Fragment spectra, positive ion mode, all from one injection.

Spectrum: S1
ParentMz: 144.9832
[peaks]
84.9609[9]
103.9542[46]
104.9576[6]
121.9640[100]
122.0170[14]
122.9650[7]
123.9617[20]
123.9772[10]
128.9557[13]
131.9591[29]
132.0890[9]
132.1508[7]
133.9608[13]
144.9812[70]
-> Likely inorganic or metal-containing ion. Retention 7.4 min.

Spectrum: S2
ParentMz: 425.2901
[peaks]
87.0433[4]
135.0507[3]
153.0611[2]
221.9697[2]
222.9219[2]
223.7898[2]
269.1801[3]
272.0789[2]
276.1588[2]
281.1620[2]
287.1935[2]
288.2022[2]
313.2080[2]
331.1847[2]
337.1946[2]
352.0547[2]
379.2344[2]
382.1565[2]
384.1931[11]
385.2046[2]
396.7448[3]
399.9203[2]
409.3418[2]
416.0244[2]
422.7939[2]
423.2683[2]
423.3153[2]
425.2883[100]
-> Best ion formula, uncertain: C22H42NaO6+. This ion alone may not settle the call. Retention 7.5 min.

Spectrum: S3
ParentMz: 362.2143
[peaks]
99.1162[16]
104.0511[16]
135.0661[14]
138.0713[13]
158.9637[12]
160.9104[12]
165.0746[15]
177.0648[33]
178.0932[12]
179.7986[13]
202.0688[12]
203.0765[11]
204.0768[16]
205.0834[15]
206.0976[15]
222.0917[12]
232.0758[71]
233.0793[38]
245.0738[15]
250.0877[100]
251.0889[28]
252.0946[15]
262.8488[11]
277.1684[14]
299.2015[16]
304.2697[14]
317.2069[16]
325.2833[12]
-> Tentatively Octocrylene, CCCCC(CC)COC(=O)C(C#N)=C(c1ccccc1)c1ccccc1 (C24H27NO2, [M+H]+). Much of the strong signal is not assigned to this ion. Retention 7.4 min.

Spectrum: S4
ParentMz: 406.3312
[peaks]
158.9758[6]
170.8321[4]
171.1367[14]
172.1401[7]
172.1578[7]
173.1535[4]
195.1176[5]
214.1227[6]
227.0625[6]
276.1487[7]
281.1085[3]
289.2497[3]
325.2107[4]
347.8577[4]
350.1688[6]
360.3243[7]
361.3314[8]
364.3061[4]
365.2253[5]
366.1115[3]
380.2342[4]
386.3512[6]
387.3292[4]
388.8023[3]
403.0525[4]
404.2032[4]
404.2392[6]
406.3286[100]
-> Best ion formula, uncertain: C23H45NNaO3+. This ion alone may not settle the call. Retention 7.6 min.

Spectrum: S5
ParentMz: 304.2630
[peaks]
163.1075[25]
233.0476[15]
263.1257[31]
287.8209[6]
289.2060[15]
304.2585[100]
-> Best ion formula, uncertain: C18H35NNaO+. This ion alone may not settle the call. Retention 7.5 min.

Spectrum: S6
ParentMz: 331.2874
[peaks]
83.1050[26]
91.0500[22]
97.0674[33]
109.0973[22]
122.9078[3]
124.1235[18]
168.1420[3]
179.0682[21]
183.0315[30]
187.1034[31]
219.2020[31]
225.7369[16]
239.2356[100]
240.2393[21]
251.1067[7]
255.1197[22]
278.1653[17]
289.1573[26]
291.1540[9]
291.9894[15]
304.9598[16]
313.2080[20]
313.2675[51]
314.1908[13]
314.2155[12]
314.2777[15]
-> Tentatively the lipid MG 16:0 (C19H38O4, [M+H]+). Much of the strong signal is not assigned to this ion. Retention 7.4 min.

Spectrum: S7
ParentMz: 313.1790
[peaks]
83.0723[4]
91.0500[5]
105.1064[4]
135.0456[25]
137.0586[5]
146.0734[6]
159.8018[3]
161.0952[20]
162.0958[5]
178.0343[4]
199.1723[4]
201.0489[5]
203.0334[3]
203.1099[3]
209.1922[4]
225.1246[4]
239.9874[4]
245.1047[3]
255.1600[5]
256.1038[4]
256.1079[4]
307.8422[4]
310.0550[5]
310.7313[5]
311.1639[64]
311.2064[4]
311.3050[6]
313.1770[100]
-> Best ion formula, uncertain: C18H26NaO3+. This ion alone may not settle the call. Retention 7.4 min.

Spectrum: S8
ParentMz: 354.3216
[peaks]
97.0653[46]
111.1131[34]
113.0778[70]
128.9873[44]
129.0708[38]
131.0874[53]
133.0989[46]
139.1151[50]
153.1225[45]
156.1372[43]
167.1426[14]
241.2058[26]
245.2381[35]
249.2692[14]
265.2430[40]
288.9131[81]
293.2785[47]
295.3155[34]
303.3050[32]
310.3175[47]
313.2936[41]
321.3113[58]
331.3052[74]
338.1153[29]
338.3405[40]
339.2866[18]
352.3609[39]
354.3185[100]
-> Fragments with one fitting formula: 129.0708 C10H9+, 97.0653 C6H9O+. Retention 7.5 min.

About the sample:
Organism or sample type: Homo sapiens
MS platform: maXis
Method: C18 reverse phase, ESI positive, maXis
Extract: ethanol-water (1:1)
Clinical group: healthy
Material: hand skin swab
Dataset: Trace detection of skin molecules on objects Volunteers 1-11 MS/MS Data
